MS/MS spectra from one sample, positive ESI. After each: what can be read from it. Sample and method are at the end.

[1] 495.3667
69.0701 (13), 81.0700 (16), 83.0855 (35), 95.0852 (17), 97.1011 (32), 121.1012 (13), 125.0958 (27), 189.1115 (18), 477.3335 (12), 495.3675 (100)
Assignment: By mass alone: 125.0958 C8H13O+, 121.1012 C9H13+, 97.1011 C7H13+, 95.0852 C7H11+, 83.0855 C6H11+, 81.0700 C6H9+, 69.0701 C5H9+. Candidate ion formulas, none certain: C29H51O6+ (score 0.71, explains 95%). The first would be C29H50O6 as [M+H]+. RT 500 s.

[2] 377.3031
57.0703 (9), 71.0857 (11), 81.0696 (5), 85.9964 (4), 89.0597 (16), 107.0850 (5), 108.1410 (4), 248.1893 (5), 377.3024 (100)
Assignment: By mass alone: 107.0850 C8H11+, 89.0597 C4H9O2+, 81.0696 C6H9+, 71.0857 C5H11+, 57.0703 C4H9+. RT 501 s.

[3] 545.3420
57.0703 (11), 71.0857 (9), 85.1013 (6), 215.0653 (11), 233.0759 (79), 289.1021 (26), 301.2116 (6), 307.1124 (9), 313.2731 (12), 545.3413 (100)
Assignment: By mass alone: 85.1013 C6H13+, 71.0857 C5H11+, 57.0703 C4H9+. Candidate ion formulas, none certain: C29H54O5PS+ (score 0.09, explains 98%). RT 504 s.

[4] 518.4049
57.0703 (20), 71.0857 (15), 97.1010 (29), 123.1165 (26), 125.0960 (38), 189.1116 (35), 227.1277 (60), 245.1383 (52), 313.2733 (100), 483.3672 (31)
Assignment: Precursor loses H2O + NH3 to 483.3672. Tentative composition C28H56NO7+. RT 505 s.

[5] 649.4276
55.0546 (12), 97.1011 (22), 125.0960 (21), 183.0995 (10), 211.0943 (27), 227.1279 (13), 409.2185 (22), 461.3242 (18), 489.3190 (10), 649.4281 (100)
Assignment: By mass alone: 125.0960 C8H13O+, 97.1011 C7H13+, 55.0546 C4H7+. Candidate ion formulas, none certain: C35H62NaO9+ (score 0.34, explains 89%). RT 505 s.

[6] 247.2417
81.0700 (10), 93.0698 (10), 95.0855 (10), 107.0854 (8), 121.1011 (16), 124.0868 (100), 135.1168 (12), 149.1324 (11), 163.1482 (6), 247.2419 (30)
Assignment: Composition C18H31+; not identified further. Much of the strong signal is not assigned to this ion. RT 506 s.

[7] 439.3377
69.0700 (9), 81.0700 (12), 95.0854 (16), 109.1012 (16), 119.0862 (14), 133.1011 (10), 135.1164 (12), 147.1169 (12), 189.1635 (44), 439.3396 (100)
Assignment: By mass alone: 147.1169 C11H15+, 135.1164 C10H15+, 133.1011 C10H13+, 109.1012 C8H13+, 95.0854 C7H11+, 81.0700 C6H9+, 69.0700 C5H9+. RT 508 s.

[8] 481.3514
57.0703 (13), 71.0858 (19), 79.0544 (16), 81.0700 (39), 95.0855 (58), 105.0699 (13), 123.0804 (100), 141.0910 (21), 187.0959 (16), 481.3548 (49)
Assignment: Tentative composition C28H49O6+. RT 508 s.

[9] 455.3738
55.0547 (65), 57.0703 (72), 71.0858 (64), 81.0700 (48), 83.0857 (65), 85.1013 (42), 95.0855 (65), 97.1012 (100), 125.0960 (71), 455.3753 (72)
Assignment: Tentative composition C27H51O5+. RT 509 s.

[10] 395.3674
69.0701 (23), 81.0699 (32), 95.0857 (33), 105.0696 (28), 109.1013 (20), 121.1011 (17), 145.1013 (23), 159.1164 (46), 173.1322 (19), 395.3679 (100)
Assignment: C29H47+; most likely C29H50O2 as [M+H-2H2O]+. No structure assigned. Likely class: Steroids and steroid derivatives. RT 514 s.

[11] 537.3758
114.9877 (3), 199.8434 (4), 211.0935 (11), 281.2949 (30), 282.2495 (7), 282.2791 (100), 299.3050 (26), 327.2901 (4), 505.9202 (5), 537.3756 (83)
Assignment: No confident match or formula. RT 520 s.

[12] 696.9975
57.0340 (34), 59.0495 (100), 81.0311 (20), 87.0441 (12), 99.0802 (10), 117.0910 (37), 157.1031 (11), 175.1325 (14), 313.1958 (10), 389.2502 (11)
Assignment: By mass alone: 117.0910 C6H13O2+, 99.0802 C6H11O+, 87.0441 C4H7O2+, 59.0495 C3H7O+, 57.0340 C3H5O+. RT 522 s.

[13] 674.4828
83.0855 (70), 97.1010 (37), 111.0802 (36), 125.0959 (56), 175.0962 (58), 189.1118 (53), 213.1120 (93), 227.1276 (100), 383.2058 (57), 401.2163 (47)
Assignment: Tentative composition C36H68NO10+. RT 525 s.

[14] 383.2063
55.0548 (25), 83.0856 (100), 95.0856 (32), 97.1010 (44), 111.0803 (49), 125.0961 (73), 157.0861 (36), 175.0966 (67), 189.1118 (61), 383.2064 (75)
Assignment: Tentative composition C20H31O7+. RT 527 s.

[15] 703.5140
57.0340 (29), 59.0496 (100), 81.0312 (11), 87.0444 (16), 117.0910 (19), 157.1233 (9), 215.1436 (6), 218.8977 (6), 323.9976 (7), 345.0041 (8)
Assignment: By mass alone: 117.0910 C6H13O2+, 87.0444 C4H7O2+, 59.0496 C3H7O+. RT 529 s.

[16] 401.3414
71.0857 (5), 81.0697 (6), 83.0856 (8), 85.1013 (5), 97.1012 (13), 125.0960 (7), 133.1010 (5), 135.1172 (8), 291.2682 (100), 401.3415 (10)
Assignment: C27H45O2+; most likely C27H44O2 as [M+H]+. No structure assigned. Likely class: Steroids and steroid derivatives. RT 530 s.

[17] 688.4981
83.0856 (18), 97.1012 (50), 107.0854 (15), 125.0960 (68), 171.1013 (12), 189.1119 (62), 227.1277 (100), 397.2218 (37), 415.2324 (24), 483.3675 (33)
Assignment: Tentative composition C37H70NO10+. RT 533 s.

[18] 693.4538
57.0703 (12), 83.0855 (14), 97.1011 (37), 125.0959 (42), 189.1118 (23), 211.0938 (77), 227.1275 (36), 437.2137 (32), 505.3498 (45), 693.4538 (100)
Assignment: Tentative composition C37H66NaO10+. RT 534 s.

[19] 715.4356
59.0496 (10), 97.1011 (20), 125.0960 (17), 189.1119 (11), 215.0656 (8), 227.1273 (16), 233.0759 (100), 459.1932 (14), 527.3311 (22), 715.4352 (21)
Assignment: By mass alone: 125.0960 C8H13O+, 97.1011 C7H13+, 59.0496 C3H7O+. RT 535 s.

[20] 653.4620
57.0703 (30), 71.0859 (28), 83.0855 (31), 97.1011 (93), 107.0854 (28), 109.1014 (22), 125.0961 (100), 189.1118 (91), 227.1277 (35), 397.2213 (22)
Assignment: Tentative composition C37H65O9+. RT 535 s.

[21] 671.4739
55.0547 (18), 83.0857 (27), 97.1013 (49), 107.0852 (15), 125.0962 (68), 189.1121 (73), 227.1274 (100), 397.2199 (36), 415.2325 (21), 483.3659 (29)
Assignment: Tentative composition C37H67O10+. RT 535 s.

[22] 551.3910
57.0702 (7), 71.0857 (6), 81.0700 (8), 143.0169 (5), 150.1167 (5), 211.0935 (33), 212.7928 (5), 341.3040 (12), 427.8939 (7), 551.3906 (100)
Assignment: Tentative composition C30H56NaO7+. RT 536 s.

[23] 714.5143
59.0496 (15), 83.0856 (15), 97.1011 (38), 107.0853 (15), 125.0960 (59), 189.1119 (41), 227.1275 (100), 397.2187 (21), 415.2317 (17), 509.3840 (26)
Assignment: Tentative composition C39H72NO10+. RT 536 s.

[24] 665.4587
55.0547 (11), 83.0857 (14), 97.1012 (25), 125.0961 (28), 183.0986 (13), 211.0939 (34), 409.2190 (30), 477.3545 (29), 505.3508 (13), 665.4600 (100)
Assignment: Tentative composition C36H66NaO9+. RT 541 s.

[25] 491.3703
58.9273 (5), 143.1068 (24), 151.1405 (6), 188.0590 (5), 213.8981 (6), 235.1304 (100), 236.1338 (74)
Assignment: C28H52NaO5+; most likely C28H52O5 as [M+Na]+. No structure assigned. This scan alone may not settle the call. RT 542 s.

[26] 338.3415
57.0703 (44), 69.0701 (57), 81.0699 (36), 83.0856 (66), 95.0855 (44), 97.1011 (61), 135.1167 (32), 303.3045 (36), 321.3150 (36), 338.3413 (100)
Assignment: Precursor loses NH3 to 321.3150, H2O + NH3 to 303.3045. C22H44NO+; most likely C22H43NO as [M+H]+. No structure assigned. Likely class: Fatty Acyls. RT 548 s.

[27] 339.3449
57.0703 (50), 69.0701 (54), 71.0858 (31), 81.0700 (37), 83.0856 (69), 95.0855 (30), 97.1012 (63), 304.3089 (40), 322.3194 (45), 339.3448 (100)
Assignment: Precursor loses NH3 to 322.3194, H2O + NH3 to 304.3089. Tentatively the lipid FA 22:1 amide (C22H43NO, [M+H]+). What was isolated is the M+1 isotope of that ion. RT 548 s.

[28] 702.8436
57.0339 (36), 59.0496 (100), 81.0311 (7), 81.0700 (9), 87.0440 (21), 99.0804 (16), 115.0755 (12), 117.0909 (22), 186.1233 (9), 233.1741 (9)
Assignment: By mass alone: 117.0909 C6H13O2+, 115.0755 C6H11O2+, 99.0804 C6H11O+, 87.0440 C4H7O2+, 81.0700 C6H9+, 59.0496 C3H7O+, 57.0339 C3H5O+. RT 549 s.

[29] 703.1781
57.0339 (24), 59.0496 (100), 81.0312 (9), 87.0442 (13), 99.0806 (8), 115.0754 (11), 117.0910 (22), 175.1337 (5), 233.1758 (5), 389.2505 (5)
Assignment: By mass alone: 117.0910 C6H13O2+, 115.0754 C6H11O2+, 99.0806 C6H11O+, 87.0442 C4H7O2+, 59.0496 C3H7O+, 57.0339 C3H5O+. Candidate ion formulas, none certain: C38H32NaO12+ (score 0.36, explains 68%); C23H35N4O21+ (score 0.14, explains 71%). RT 550 s.

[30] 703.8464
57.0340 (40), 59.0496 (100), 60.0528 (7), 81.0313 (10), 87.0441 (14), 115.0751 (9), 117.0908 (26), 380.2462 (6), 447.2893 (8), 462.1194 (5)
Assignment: By mass alone: 117.0908 C6H13O2+, 115.0751 C6H11O2+, 87.0441 C4H7O2+, 59.0496 C3H7O+, 57.0340 C3H5O+. RT 552 s.

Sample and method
Source given for the study: environmental samples
MS platform: Q Exactive
Method: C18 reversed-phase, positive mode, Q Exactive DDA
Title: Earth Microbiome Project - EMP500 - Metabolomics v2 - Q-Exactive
